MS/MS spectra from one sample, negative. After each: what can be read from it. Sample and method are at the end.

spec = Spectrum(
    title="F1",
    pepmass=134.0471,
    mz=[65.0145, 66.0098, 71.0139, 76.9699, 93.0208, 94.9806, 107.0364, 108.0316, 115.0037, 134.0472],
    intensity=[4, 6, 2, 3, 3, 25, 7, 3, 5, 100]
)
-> Composition C5H4N5-; not identified further. Retention time: 8.0 min. CE 30.

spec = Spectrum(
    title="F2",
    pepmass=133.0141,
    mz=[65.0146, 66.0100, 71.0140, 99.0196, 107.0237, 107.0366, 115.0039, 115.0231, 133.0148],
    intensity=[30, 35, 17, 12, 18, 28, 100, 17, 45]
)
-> Composition C4H5O5-; not identified further. The spectrum may be mixed. Retention time: 8.0 min. CE 30.

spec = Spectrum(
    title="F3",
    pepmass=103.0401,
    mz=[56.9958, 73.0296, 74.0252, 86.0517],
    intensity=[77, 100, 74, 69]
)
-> Composition C4H7O3-; not identified further. Retention time: 8.0 min. CE 30.

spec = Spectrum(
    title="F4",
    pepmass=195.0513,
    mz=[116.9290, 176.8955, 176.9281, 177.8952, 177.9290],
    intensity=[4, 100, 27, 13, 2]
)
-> Best ion formula, uncertain: C6H11O7-. The spectrum may be mixed. Retention time: 8.0 min. CE 30.

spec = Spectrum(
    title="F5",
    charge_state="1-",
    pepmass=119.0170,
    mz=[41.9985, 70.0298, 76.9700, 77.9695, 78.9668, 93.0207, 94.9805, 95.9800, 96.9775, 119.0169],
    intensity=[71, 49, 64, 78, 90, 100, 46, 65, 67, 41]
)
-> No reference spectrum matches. Formula: undetermined. Neutral losses: C3H6 to 76.9700. Retention time: 8.0 min. CE 30.

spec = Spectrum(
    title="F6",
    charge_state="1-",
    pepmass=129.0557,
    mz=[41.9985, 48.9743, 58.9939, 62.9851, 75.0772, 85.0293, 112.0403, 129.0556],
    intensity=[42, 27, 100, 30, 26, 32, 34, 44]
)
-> Best ion formula, uncertain: C6H9O3-. Retention time: 8.0 min. CE 30.

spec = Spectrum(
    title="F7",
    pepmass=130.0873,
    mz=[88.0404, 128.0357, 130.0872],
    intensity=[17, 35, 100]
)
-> Composition C6H12NO2-; not identified further. Retention time: 8.0 min. CE 30.

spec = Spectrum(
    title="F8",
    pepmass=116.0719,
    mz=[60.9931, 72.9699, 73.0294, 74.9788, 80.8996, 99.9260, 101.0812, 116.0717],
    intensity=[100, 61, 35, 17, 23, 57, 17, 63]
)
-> Best ion formula, uncertain: C5H10NO2-. Some main peaks are unassigned, so the spectrum may be mixed. Retention time: 8.0 min. CE 30.

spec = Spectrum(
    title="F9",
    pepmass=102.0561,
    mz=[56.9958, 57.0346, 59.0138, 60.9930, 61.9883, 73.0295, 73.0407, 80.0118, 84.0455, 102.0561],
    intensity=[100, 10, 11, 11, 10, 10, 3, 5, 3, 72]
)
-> Composition C4H8NO2-; not identified further. Some main peaks are unassigned, so the spectrum may be mixed. Retention time: 8.0 min. CE 30.

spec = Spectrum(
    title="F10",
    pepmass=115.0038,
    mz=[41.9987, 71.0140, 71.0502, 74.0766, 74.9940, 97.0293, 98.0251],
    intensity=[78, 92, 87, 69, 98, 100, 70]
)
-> Composition C4H3O4-; not identified further. The spectrum may be mixed. Retention time: 8.0 min. CE 30.

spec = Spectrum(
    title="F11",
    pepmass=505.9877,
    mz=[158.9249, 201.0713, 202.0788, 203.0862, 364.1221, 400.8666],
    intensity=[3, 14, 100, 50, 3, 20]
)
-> Likely copper adduct ion: CuC13H18N3O12Cl-. Retention time: 8.0 min. CE 30.

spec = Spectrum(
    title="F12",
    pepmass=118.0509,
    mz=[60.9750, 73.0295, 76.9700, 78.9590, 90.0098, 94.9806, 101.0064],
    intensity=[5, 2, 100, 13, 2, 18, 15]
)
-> Best ion formula, uncertain: C4H8NO3-. Some main peaks are unassigned, so the spectrum may be mixed. Retention time: 8.0 min. CE 30.

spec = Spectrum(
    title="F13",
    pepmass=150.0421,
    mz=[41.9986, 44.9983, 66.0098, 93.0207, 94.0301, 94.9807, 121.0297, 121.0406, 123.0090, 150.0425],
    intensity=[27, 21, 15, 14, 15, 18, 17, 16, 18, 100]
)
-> Likely formula C5H5N5O ([M-H]-, ion C5H4N5O-). Retention time: 8.0 min. CE 30.

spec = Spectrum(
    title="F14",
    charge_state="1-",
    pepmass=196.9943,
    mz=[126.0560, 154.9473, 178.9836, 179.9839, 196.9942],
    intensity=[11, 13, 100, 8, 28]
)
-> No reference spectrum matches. Tentative formulas, best first: C5H9O4S2- (score 0.24, explains 20%). Neutral losses: H2O to 178.9836, C3H6 to 154.9473. Retention time: 8.0 min. CE 30.

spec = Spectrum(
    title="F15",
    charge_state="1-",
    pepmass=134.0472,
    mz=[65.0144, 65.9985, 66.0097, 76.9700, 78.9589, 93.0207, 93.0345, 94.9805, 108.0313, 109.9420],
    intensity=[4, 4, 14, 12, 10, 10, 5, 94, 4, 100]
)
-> Best ion formula, uncertain: C5H4N5-. Some main peaks are unassigned, so the spectrum may be mixed. Retention time: 8.0 min. CE 30.

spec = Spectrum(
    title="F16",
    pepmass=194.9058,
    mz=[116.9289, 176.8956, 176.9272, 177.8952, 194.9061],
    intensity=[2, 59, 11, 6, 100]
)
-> Likely inorganic or metal-containing ion. Retention time: 8.0 min. CE 30.

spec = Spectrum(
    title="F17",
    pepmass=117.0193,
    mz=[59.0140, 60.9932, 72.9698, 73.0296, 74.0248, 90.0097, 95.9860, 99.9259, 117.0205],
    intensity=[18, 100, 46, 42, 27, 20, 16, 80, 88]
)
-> Best ion formula, uncertain: C4H5O4-. Retention time: 8.0 min. CE 30.

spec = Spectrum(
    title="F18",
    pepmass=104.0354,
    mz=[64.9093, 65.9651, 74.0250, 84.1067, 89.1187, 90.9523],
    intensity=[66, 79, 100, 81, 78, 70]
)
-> [M-H]- of C3H7NO3; best candidate, uncertain: SERINE, NC(CO)C(=O)O. Some main peaks are unassigned, so the spectrum may be mixed. Retention time: 8.0 min. CE 30.

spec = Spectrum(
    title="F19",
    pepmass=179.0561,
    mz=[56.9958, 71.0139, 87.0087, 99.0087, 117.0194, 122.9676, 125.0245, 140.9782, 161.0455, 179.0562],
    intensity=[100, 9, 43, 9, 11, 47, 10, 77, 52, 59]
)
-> Best ion formula, uncertain: C6H11O6-. The spectrum may be mixed. Retention time: 8.0 min. CE 30.

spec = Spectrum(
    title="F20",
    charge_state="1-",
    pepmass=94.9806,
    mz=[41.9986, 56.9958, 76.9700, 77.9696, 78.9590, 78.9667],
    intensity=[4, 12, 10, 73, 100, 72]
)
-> Likely inorganic or metal-containing ion. Retention time: 8.0 min. CE 30.

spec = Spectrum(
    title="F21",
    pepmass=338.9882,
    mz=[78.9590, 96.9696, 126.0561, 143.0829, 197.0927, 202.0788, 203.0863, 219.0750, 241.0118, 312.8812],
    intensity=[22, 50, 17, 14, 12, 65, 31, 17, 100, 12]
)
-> Best ion formula, uncertain: C6H13O12P2-. This spectrum alone may not be enough to confirm it. The spectrum may be mixed. Retention time: 8.0 min. CE 30.

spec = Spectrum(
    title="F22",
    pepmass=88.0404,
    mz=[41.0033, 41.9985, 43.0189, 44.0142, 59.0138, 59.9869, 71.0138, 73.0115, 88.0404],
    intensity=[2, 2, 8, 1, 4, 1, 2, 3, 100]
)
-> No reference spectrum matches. Formula: undetermined. Neutral losses: NH3 to 71.0138, CH3NO to 43.0189, C2H6O to 41.9985. Low-mass fragments fit 71.0138 C3H3O2-, 59.0138 C2H3O2-, 43.0189 C2H3O-, 41.0033 C2HO-. Retention time: 8.0 min. CE 30.

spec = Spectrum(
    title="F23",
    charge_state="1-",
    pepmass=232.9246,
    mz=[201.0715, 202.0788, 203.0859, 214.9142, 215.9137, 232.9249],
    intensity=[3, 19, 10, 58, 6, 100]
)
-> Likely inorganic or metal-containing ion. Retention time: 8.0 min. CE 30.

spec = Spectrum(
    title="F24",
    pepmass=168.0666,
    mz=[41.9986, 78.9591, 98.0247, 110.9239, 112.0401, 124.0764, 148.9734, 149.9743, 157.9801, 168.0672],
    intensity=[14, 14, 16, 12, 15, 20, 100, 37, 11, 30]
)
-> Best ion formula, uncertain: C8H10NO3-. This spectrum alone may not be enough to confirm it. Retention time: 8.0 min. CE 30.

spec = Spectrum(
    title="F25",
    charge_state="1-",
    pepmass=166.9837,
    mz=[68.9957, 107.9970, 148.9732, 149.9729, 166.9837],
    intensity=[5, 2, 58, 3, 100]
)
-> Likely inorganic or metal-containing ion. Retention time: 8.0 min. CE 30.

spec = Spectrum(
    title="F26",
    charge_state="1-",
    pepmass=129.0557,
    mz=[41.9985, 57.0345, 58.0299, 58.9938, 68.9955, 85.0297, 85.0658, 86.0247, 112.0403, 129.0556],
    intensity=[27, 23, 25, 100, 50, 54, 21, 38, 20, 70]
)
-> Composition C6H9O3-; not identified further. Retention time: 8.1 min. CE 30.

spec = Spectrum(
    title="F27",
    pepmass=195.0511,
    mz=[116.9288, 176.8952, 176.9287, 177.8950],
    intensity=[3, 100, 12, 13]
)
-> Best ion formula, uncertain: C6H11O7-. The spectrum may be mixed. Retention time: 8.1 min. CE 30.

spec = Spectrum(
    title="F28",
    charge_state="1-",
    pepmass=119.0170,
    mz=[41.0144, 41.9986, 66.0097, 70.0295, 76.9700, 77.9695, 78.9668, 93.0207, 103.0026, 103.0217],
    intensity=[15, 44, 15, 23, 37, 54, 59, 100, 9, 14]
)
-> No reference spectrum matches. Formula: undetermined. Neutral losses: C3H6 to 76.9700. Retention time: 8.1 min. CE 30.

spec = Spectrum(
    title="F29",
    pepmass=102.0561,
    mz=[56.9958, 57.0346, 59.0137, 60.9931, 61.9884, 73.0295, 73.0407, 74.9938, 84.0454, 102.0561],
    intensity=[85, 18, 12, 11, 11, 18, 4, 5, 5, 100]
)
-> Composition C4H8NO2-; not identified further. A better scan would help confirm this. Retention time: 8.1 min. CE 30.

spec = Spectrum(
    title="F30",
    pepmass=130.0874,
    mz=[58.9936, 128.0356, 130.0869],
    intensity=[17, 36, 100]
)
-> Composition C6H12NO2-; not identified further. A better scan would help confirm this. Retention time: 8.1 min. CE 30.

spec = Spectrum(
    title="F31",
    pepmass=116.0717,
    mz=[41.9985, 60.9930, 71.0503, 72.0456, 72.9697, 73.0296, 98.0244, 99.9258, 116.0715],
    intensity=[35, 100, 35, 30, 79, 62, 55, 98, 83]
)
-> Likely formula C5H11NO2 ([M-H]-, ion C5H10NO2-). The spectrum may be mixed. Retention time: 8.1 min. CE 30.

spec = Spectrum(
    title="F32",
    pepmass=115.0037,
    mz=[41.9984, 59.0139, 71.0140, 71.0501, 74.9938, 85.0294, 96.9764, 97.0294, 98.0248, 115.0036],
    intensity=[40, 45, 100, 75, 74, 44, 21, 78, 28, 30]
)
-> Composition C4H3O4-; not identified further. The spectrum may be mixed. Retention time: 8.1 min. CE 30.

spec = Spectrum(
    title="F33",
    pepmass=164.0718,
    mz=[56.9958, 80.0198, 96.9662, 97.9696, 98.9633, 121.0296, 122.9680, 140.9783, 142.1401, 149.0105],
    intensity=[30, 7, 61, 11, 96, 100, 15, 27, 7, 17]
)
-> [M-H]- of C9H11NO2; best candidate, uncertain: Phenylalanine, NC(Cc1ccccc1)C(=O)O. The spectrum may be mixed. Retention time: 8.1 min. CE 30.

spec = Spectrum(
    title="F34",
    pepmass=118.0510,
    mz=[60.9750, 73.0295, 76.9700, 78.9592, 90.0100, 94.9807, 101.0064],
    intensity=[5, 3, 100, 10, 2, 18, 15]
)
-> Best ion formula, uncertain: C4H8NO3-. Some main peaks are unassigned, so the spectrum may be mixed. The spectrum may be mixed. Retention time: 8.1 min. CE 30.

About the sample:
MS platform: Thermo Orbitrap Exploris 120
Preparation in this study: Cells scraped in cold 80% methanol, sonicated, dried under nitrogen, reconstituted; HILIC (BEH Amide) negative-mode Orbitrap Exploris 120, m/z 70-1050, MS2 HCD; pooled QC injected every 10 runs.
Run details: run type: pooled QC; chromatography: HILIC; ACQUITY UPLC BEH Amide (150 x 2.1 mm, 1.7 μm); material: Tumor cells
Study: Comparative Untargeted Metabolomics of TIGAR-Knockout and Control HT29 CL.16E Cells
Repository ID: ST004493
